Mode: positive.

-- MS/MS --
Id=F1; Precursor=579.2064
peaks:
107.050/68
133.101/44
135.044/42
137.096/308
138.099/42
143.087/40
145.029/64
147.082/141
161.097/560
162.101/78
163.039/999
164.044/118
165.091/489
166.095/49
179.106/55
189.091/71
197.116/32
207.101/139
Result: Tentative composition C28H35O13+. (p = 0.66). Eluted at 4.2 min.
Peaks:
- m/z 107.050 C7H7O+
- m/z 133.101 C10H13+
- m/z 135.044 C8H7O2+
- m/z 137.096 C9H13O+
- m/z 143.087 C11H11+
- m/z 145.029 C9H5O2+
- m/z 161.097 C11H13O+
- m/z 165.091 C10H13O2+
- m/z 179.106 C11H15O2+
- m/z 189.091 C12H13O2+
- m/z 207.101 C12H15O3+

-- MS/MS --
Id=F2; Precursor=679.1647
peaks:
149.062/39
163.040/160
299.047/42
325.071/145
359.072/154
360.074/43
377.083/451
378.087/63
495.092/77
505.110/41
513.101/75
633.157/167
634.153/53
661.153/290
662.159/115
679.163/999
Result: Tentative composition C32H32NaO15+. (p = 0.89). Eluted at 4.1 min.
Peaks:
- m/z 325.071 C18H13O6+
- m/z 505.110 C25H22NaO10+
- m/z 513.101 C23H22NaO12+
- m/z 633.157 C31H30NaO13+ (CH2O2 lost)
- m/z 661.153 C32H30NaO14+ (H2O lost)
- m/z 662.159 C32H31NaO14+•
- m/z 679.163 C32H32NaO15+ precursor

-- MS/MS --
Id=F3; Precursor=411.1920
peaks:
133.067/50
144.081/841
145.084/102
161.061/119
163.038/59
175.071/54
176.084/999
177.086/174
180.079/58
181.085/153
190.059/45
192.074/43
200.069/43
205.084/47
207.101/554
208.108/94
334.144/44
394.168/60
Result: Tentatively COc1cc(C=CC(=O)NCCCCNC(=O)C=Cc2ccc(O)cc2)ccc1O (C23H26N2O5, [M+H]+). Likely class: Cinnamic acids and derivatives. A better scan would help confirm this. (p = 0.68). Eluted at 4.5 min.
Candidates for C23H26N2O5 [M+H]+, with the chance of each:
- 68% COc1cc(C=CC(=O)NCCCCNC(=O)C=Cc2ccc(O)cc2)ccc1O
- 4% Coumaroyl feruloylputrescine, COc1cc(C=CC(=O)N(CCCCN)C(=O)C=Cc2ccc(O)cc2)ccc1O
- 28% none of these
Peaks:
- m/z 144.081 C10H10N+
- m/z 175.071 C6H11N2O4+
- m/z 176.084 C11H12O2+•
- m/z 181.085 C10H13O3+
- m/z 334.144 C21H20NO3+ (C2H7NO2 lost)

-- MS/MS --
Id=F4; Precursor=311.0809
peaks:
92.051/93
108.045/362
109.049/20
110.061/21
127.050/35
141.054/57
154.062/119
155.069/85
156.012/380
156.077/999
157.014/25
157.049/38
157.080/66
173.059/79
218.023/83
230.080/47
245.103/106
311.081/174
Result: [M+H]+ of C12H14N4O4S, probably Sulfadimethoxine, COc1cc(NS(=O)(=O)c2ccc(N)cc2)nc(OC)n1. Likely class: Benzene and substituted derivatives. (p = 0.79). Eluted at 4.4 min.
Candidates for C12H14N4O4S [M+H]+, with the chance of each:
- 79% Sulfadimethoxine, COc1cc(NS(=O)(=O)c2ccc(N)cc2)nc(OC)n1
- 9% sulphamoprine, COc1cc(OC)nc(NS(=O)(=O)c2ccc(N)cc2)n1
- 5% Sulfadoxine, COc1ncnc(NS(=O)(=O)c2ccc(N)cc2)c1OC
- 7% none of these
Peaks:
- m/z 92.051 C6H6N+ from *c1ccc(N)cc1
- m/z 108.045 C6H6NO+
- m/z 154.062 C6H8N3O2+ from *Nc1cc(OC)nc(OC)n1
- m/z 156.012 C6H6NO2S+ from *S(=O)(=O)c1ccc(N)cc1
- m/z 156.077 C6H10N3O2+ from *Nc1cc(OC)nc(OC)n1
- m/z 218.023 C6H8N3O4S+ from *S(=O)(=O)Nc1cc(OC)nc(OC)n1
- m/z 245.103 C12H13N4O2+ (H2O2S lost)
- m/z 311.081 C12H15N4O4S+ precursor

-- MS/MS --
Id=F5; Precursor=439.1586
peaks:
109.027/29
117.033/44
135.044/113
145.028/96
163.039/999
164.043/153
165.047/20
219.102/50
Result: Ion C21H27O10+, likely [M+H]+ of C21H26O10; structure open. (p = 0.78). Eluted at 4.6 min.
Peaks:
- m/z 135.044 C8H7O2+
- m/z 145.028 C9H5O2+
- m/z 219.102 C13H15O3+

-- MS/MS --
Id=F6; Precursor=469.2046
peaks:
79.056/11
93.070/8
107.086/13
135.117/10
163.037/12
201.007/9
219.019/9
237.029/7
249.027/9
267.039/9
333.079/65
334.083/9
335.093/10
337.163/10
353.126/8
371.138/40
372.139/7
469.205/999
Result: Composition C21H34NaO10+; not identified further. A better scan would help confirm this. Eluted at 4.5 min.

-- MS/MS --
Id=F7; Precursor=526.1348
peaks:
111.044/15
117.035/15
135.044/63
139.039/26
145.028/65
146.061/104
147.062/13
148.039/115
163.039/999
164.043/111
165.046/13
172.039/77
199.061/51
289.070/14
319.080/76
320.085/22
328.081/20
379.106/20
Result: Tentative composition C26H24NO11+. (p = 0.83). Eluted at 3.7 min.
Candidates, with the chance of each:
- 21% O=C(C=Cc1ccc(O)c(O)c1)OC1CC(O)(C(=O)O)CC(O)C1OC(=O)CC1(O)C(=O)Nc2ccccc21 as [M+H-H2O]+
- 12% O=C(C=Cc1ccc(O)c(O)c1)OC1CC(O)(C(=O)O)CC(OC(=O)CC2(O)C(=O)Nc3ccccc32)C1O as [M+H-H2O]+
- 4% O=C(C=Cc1ccc(O)c(O)c1)OC1CC(C(=O)O)=CC(OC(=O)CC2(O)C(=O)Nc3ccccc32)C1O as [M+H]+ (in silico)
- 63% none of these
Peaks:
- m/z 135.044 C8H7O2+
- m/z 145.028 C9H5O2+
- m/z 146.061 C9H8NO+
- m/z 148.039 C8H6NO2+
- m/z 172.039 C10H6NO2+
- m/z 199.061 C9H11O5+

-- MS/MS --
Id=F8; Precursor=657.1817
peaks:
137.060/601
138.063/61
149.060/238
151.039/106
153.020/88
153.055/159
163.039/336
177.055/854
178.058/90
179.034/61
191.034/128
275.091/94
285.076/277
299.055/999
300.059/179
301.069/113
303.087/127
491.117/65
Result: Ion C32H33O15+, likely [M+H]+ of C32H32O15; structure open. (p = 0.87). Eluted at 4.0 min.
Peaks:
- m/z 137.060 C8H9O2+
- m/z 149.060 C9H9O2+
- m/z 151.039 C8H7O3+
- m/z 153.055 C8H9O3+
- m/z 177.055 C10H9O3+
- m/z 179.034 C9H7O4+
- m/z 191.034 C10H7O4+
- m/z 275.091 C15H15O5+
- m/z 285.076 C16H13O5+
- m/z 299.055 C16H11O6+
- m/z 303.087 C16H15O6+
- m/z 491.117 C23H23O12+

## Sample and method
Source given for the study: food metagenome
Acquired on: maXis
Method: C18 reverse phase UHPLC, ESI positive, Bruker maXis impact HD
Extract: ethanol-water (19:1)
Material: Sunflower_seeds_hulled_unroasted_without_salt
Food category: food_source_plant
Setting: solid material, frozen
Title: GFOP - Food - Beverage - Data set 1
Tags: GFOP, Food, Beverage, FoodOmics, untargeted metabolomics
